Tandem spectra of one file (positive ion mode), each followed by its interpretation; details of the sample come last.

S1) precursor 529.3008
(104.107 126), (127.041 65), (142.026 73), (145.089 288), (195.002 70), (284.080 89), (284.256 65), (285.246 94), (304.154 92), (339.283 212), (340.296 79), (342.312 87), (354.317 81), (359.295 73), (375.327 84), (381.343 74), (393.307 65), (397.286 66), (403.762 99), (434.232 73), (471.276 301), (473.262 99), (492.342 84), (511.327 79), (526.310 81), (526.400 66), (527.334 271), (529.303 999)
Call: Low-mass fragments fit 104.107 C5H14NO+. Eluted at 8.0 min.

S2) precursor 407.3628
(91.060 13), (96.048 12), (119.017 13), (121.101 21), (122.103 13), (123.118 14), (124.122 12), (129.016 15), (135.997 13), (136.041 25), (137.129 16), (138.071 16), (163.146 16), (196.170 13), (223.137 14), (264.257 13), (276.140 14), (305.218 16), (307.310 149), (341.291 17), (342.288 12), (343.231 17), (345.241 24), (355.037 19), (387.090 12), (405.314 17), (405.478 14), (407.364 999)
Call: Candidate ion formulas, none certain: C25H47N2O2+ (27% of fragment height). Low-mass fragments fit 121.101 C9H13+. Eluted at 8.2 min.

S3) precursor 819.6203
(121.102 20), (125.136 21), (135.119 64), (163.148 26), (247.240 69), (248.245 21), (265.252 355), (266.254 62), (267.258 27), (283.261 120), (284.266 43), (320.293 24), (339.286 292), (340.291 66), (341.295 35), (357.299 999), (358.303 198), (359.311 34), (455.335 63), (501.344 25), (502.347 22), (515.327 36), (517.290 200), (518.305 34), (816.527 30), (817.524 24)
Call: A weak lead: PS O-38:2, C44H84NO9P, [M+NH4]+. Confidence 0.58. Eluted at 8.5 min.
Annotated peaks: 247.240 C18H31+; 265.252 C18H33O+; 283.261 C18H35O2+; 339.286 C21H39O3+; 357.299 C21H41O4+

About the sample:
Species: Mus musculus
MS platform: maXis
Strain: FVB
Antibiotics: none
Method: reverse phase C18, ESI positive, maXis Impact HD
Health: NASH driven HCC, TGFbrko
Extract: ethanol-water (9:1)
Treatment: high-fat diet
Time: 5 months
Material: feces
Dataset: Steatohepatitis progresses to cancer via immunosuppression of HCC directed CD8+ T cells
